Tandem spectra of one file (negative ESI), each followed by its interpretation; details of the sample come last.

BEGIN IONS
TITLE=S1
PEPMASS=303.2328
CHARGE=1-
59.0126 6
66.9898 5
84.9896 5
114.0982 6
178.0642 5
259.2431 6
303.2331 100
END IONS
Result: Best ion formula, uncertain: C20H31O2-. This scan alone may not settle the call. Elutes at 592 s. Energy setting: 40.

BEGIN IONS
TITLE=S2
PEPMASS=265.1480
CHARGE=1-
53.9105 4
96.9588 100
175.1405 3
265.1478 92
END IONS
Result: Best ion formula, uncertain: C12H25O4S-. Elutes at 594 s. Energy setting: 40.

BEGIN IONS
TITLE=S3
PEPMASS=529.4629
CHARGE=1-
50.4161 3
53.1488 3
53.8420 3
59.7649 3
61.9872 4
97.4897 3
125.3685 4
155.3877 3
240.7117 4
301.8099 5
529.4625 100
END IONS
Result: Best ion formula, uncertain: C35H61O3-. This scan alone may not settle the call. Elutes at 596 s. Energy setting: 40.

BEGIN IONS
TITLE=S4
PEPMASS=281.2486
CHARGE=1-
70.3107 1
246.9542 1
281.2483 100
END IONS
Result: Ion formula C18H33O2-; adduct and structure open. This scan alone may not settle the call. Elutes at 596 s. Energy setting: 40.

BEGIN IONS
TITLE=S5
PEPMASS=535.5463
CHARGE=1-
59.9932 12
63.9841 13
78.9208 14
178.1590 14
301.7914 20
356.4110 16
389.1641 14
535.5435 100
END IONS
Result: Best ion formula, uncertain: C36H71O2-. This scan alone may not settle the call. Much of the strong signal is not assigned to this ion. Elutes at 597 s. Energy setting: 40.

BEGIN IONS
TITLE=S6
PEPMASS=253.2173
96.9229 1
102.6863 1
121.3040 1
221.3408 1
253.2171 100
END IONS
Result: Best ion formula, uncertain: C16H29O2-. This scan alone may not settle the call. Elutes at 600 s. Energy setting: 40.

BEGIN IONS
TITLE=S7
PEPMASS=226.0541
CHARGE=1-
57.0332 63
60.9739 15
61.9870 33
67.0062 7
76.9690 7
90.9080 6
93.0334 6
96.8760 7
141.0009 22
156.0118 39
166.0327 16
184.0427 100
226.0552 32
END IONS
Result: Neutral losses: C2H2O to 184.0427, C2H4O2 to 166.0327. No confident formula. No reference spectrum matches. Elutes at 599 s. Energy setting: 40.

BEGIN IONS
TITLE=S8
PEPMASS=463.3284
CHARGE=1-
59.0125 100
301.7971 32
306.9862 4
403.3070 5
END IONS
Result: Best ion formula, uncertain: C24H47O8-. This scan alone may not settle the call. Elutes at 595 s. Energy setting: 40.

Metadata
Organism: Homo sapiens
Acquired on: Thermo Q Exactive HF hybrid Orbitrap
This injection: material: A549 cells; strain: A549; time: 4 days; treatment: mock infection (DMEM only)
Dataset: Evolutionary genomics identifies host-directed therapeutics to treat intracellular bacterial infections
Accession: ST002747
